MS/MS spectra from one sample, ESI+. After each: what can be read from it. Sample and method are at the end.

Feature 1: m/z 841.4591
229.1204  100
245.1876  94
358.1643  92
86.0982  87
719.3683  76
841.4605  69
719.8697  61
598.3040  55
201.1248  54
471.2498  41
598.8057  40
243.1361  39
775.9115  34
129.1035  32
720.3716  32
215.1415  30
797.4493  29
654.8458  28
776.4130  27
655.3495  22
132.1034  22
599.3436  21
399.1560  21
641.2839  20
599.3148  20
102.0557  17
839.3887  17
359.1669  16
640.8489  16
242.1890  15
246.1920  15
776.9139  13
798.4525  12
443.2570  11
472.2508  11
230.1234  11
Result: By mass alone: 102.0557 C4H8NO2+, 86.0982 C5H12N+. Possible markers: 86.0982 (leucine or isoleucine immonium). Formula: undetermined. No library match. Observed at 3.8 min.

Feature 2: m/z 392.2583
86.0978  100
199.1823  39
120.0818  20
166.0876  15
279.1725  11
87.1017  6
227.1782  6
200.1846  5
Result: Tentatively Leu-Leu-Phe, CC(C)CC(N)C(=O)NC(CC(C)C)C(=O)NC(Cc1ccccc1)C(=O)O or a related isomer (C21H33N3O4, [M+H]+). A better scan would help confirm this. Estimated probability 0.51. Observed at 3.8 min.
Peak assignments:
m/z 199.1823 C11H23N2O+
m/z 166.0876 C9H12NO2+
m/z 120.0818 C8H10N+
m/z 86.0978 C5H12N+
Chance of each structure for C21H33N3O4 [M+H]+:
Leu-Leu-Phe, CC(C)CC(N)C(=O)NC(CC(C)C)C(=O)NC(Cc1ccccc1)C(=O)O 0.17
Ile-Leu-Phe, CCC(C)C(N)C(=O)NC(CC(C)C)C(=O)NC(Cc1ccccc1)C(=O)O 0.04
Leu-Ile-Phe, CCC(C)C(NC(=O)C(N)CC(C)C)C(=O)NC(Cc1ccccc1)C(=O)O 0.04
Ile-Ile-Phe, CCC(C)C(N)C(=O)NC(C(=O)NC(Cc1ccccc1)C(=O)O)C(C)CC 0.03
none of these 0.72

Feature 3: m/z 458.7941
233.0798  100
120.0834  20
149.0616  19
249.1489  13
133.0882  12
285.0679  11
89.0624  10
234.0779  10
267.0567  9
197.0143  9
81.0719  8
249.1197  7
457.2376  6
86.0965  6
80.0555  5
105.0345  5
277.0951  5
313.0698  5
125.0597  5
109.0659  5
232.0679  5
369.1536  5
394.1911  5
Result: By mass alone: 86.0965 C5H12N+, 81.0719 C6H9+. Formula: undetermined. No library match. Observed at 3.8 min.

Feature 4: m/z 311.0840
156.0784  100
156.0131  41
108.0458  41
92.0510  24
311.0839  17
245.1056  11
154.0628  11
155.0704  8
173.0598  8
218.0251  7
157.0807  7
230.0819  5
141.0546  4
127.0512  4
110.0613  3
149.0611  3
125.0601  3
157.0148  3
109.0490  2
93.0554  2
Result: [M+H]+ of C12H14N4O4S; best candidate, uncertain: Sulfadimethoxine, COc1cc(NS(=O)(=O)c2ccc(N)cc2)nc(OC)n1. A better scan would help confirm this. Estimated probability 0.66. Observed at 3.9 min.
Peak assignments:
m/z 311.0839 C12H15N4O4S+ precursor
m/z 245.1056 C12H13N4O2+
m/z 218.0251 C6H8N3O4S+
m/z 156.0784 C6H10N3O2+
m/z 156.0131 C6H6NO2S+
m/z 155.0704 C8H11O3+
m/z 141.0546 C7H9O3+
m/z 108.0458 C6H6NO+
m/z 92.0510 C6H6N+
Chance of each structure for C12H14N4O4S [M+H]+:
Sulfadimethoxine, COc1cc(NS(=O)(=O)c2ccc(N)cc2)nc(OC)n1 0.66
sulphamoprine, COc1cc(OC)nc(NS(=O)(=O)c2ccc(N)cc2)n1 0.08
Sulfadoxine, COc1ncnc(NS(=O)(=O)c2ccc(N)cc2)c1OC 0.04
none of these 0.22

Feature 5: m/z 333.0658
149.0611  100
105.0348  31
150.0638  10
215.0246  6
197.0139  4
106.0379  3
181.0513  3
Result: [M+Na]+ of C12H14N4O4S; best candidate, uncertain: Sulfadimethoxine, COc1cc(NS(=O)(=O)c2ccc(N)cc2)nc(OC)n1. Another ion of the same compound would help confirm this. Estimated probability 0.64. Observed at 3.9 min.
Peak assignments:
m/z 149.0611 C9H9O2+
m/z 105.0348 C7H5O+

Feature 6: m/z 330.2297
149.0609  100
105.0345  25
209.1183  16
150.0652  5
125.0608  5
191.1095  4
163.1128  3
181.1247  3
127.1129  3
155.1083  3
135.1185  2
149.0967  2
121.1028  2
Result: Likely formula C17H28O5 ([M+NH4]+, ion C17H32NO5+). A better scan would help confirm this. Estimated probability 0.76. Observed at 4.4 min.
Peak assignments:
m/z 149.0609 C9H9O2+
m/z 125.0608 C7H9O2+
m/z 105.0345 C7H5O+

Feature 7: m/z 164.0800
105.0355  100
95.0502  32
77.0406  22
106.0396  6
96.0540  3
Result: Ion formula C10H11O2+; adduct and structure open. The selected precursor is its M+1 isotope peak. Estimated probability 0.95. Observed at 4.4 min.

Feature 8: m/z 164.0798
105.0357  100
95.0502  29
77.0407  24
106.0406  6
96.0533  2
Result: Ion formula C10H11O2+; adduct and structure open. The selected precursor is its M+1 isotope peak. Estimated probability 0.91. Observed at 4.5 min.

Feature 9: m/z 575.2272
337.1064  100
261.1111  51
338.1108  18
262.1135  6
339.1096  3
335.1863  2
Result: Ion formula probably C31H36NaO9+. Estimated probability 0.60. Observed at 4.5 min.

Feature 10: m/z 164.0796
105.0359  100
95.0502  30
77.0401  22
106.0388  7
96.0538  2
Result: Ion formula probably C10H11O2+. The selected precursor is its M+1 isotope peak. Observed at 4.6 min.

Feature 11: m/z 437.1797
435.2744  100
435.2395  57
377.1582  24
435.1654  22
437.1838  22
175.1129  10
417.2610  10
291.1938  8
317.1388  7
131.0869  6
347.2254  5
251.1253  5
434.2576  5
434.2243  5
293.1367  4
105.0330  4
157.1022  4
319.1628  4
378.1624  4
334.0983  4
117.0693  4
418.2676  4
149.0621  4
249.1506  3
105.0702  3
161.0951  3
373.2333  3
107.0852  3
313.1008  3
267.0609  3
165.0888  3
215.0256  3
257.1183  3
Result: Likely formula C20H30O9 ([M+Na]+, ion C20H30NaO9+). Much of the strong signal is not assigned to this ion. Observed at 4.7 min.

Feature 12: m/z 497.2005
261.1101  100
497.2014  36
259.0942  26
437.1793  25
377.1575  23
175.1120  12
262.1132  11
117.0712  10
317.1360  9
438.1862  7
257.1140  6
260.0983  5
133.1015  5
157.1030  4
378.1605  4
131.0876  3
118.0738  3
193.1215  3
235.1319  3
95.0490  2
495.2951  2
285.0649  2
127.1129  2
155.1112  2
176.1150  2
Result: Likely formula C22H34O11 ([M+Na]+, ion C22H34NaO11+). A better scan would help confirm this. Estimated probability 0.90. Observed at 4.8 min.
Peak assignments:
m/z 497.2014 C22H34NaO11+ precursor
m/z 437.1793 C20H30NaO9+
m/z 317.1360 C16H22NaO5+
m/z 259.0942 C13H16NaO4+
m/z 257.1140 C14H18NaO3+
m/z 133.1015 C10H13+
m/z 117.0712 C9H9+

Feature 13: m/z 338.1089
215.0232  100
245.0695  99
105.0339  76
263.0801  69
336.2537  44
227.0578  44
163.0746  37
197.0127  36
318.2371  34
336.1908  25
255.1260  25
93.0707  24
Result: Ion formula probably C18H18NaO5+. The selected precursor is its M+1 isotope peak. Observed at 4.9 min.

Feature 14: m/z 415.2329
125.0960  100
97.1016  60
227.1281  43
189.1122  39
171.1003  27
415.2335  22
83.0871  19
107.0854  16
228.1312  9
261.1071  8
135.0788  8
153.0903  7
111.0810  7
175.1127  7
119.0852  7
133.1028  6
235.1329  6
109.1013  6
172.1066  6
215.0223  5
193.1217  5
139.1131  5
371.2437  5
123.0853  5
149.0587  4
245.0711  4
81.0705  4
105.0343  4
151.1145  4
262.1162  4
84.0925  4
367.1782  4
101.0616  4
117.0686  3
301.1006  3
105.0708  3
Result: Ion formula probably C21H35O8+. Estimated probability 0.67. Observed at 4.9 min.
Peak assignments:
m/z 415.2335 C21H35O8+ precursor
m/z 371.2437 C20H35O6+
m/z 235.1329 C14H19O3+
m/z 227.1281 C12H19O4+
m/z 193.1217 C12H17O2+
m/z 189.1122 C9H17O4+
m/z 175.1127 C12H15O+
m/z 171.1003 C9H15O3+
m/z 153.0903 C9H13O2+
m/z 149.0587 C9H9O2+
m/z 139.1131 C9H15O+
m/z 133.1028 C10H13+
m/z 125.0960 C8H13O+
m/z 119.0852 C9H11+
m/z 111.0810 C7H11O+
m/z 109.1013 C8H13+
m/z 107.0854 C8H11+
m/z 105.0343 C7H5O+
m/z 97.1016 C7H13+
m/z 83.0871 C6H11+
m/z 81.0705 C6H9+

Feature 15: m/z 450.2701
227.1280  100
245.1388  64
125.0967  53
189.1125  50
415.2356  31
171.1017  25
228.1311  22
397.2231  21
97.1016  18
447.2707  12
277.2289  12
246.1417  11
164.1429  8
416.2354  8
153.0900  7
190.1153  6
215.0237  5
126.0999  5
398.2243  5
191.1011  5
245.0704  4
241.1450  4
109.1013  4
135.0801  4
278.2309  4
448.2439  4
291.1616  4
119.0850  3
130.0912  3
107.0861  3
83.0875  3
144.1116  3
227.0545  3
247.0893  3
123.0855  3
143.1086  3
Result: Ion formula probably C21H40NO9+. Observed at 4.9 min.
Peak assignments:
m/z 415.2356 C21H35O8+
m/z 397.2231 C21H33O7+
m/z 245.1388 C12H21O5+
m/z 241.1450 C13H21O4+
m/z 227.1280 C12H19O4+
m/z 189.1125 C9H17O4+
m/z 171.1017 C9H15O3+
m/z 164.1429 C11H18N+
m/z 153.0900 C9H13O2+
m/z 135.0801 C9H11O+
m/z 125.0967 C8H13O+
m/z 109.1013 C8H13+
m/z 97.1016 C7H13+

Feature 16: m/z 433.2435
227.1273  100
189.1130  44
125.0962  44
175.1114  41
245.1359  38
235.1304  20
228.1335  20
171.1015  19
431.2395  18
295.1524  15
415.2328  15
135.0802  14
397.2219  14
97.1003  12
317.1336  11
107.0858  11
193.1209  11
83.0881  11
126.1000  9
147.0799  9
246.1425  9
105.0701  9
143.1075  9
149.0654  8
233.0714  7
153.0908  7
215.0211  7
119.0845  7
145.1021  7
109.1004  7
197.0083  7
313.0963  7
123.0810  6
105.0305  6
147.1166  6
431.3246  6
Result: Ion formula probably C21H37O9+. Observed at 4.9 min.
Peak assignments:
m/z 415.2328 C21H35O8+
m/z 397.2219 C21H33O7+
m/z 227.1273 C12H19O4+
m/z 215.0211 C8H7O7+
m/z 197.0083 C8H5O6+
m/z 193.1209 C12H17O2+
m/z 189.1130 C9H17O4+
m/z 175.1114 C12H15O+
m/z 171.1015 C9H15O3+
m/z 153.0908 C9H13O2+
m/z 147.1166 C11H15+
m/z 147.0799 C10H11O+
m/z 145.1021 C11H13+
m/z 143.1075 C8H15O2+
m/z 135.0802 C9H11O+
m/z 125.0962 C8H13O+
m/z 123.0810 C8H11O+
m/z 119.0845 C9H11+
m/z 109.1004 C8H13+
m/z 107.0858 C8H11+
m/z 105.0701 C8H9+
m/z 97.1003 C7H13+

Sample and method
Species: Homo sapiens
MS platform: maXis
Preparation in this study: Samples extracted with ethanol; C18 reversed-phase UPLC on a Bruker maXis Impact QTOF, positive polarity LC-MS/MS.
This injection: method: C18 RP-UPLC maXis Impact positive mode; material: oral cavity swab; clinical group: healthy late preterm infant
